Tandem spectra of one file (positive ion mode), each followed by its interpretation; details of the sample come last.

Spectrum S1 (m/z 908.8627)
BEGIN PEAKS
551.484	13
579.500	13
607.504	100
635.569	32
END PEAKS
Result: Ion formula C57H114NO6+; adduct and structure open. Some main peaks are unassigned, so the spectrum may be mixed. Observed at 1799 s.

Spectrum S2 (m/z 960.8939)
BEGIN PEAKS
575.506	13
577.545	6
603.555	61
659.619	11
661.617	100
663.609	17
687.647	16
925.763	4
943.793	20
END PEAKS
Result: Ion formula C61H118NO6+; adduct and structure open. Observed at 1799 s.

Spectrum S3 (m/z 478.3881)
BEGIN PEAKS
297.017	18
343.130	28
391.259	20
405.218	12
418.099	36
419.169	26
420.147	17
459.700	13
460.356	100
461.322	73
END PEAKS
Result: Ion formula probably C29H52NO4+. Some main peaks are unassigned, so the spectrum may be mixed. Observed at 1794 s.

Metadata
MS platform: LTQ Velos ETD
Run type: pooled QC
Method: LC-MS/MS lipidomics positive mode
Title: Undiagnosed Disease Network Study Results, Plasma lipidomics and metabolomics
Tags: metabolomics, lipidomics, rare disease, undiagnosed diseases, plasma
